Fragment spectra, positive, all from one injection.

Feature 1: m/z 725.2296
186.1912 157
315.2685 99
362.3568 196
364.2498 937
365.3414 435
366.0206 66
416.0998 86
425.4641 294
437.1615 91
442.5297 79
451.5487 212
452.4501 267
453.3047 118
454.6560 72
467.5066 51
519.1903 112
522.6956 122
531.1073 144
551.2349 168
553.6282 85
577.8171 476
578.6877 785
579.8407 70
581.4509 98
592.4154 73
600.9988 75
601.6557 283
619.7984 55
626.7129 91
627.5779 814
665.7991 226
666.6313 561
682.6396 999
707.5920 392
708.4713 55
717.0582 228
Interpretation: Ion formula probably C33H41O18+. A better scan would help confirm this. Some main peaks are unassigned, so the spectrum may be mixed. Retention time: 3589 s.

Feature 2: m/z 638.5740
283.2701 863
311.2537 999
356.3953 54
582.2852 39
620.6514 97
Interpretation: The ion is C39H76NO5+. A better scan would help confirm this. Some main peaks are unassigned, so the spectrum may be mixed. Retention time: 3593 s.

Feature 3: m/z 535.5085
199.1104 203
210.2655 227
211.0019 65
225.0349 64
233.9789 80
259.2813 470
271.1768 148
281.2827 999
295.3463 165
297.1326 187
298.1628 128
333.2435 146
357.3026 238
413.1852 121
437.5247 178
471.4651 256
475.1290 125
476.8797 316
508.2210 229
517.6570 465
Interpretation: Ion formula probably C35H67O3+. This ion alone may not settle the call. Retention time: 3592 s.

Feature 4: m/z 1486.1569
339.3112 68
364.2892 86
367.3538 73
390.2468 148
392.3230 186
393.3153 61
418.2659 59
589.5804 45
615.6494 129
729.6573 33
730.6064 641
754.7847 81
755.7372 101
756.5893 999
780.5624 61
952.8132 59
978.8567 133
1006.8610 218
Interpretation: Ion formula probably C82H164N2NaO14P2+. This ion alone may not settle the call. Some main peaks are unassigned, so the spectrum may be mixed. Retention time: 3587 s.

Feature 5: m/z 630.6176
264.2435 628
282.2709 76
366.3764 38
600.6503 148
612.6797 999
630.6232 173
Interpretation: The ion is C42H80NO2+. A better scan would help confirm this. Some main peaks are unassigned, so the spectrum may be mixed. Retention time: 3581 s.

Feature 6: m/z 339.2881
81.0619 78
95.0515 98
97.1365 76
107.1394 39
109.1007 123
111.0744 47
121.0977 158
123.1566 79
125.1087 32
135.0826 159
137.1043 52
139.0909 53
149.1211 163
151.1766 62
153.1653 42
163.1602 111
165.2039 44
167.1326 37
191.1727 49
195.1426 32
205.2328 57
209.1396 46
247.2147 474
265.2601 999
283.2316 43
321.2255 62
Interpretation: The ion is C21H39O3+. A better scan would help confirm this. Retention time: 3577 s.

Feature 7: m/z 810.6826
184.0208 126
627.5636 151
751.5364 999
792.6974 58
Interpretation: Ion formula probably C48H92NO8+. A better scan would help confirm this. Some main peaks are unassigned, so the spectrum may be mixed. Retention time: 3591 s.

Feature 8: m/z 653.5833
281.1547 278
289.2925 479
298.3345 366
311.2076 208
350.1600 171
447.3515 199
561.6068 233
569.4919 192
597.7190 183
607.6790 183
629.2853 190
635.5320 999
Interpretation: Ion formula probably C39H77N2O5+. This ion alone may not settle the call. Retention time: 3583 s.

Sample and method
Sample origin: Homo sapiens
Instrument: LTQ Orbitrap Velos
Study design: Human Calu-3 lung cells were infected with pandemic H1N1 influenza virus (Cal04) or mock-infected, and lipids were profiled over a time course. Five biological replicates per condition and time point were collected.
Material: cultured lung cells, lipid extract
Treatment: pandemic H1N1 influenza virus (Cal04)
Method: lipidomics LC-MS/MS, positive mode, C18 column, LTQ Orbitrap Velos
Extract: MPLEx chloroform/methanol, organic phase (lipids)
Time: 36 h
Strain: Calu-3
Title: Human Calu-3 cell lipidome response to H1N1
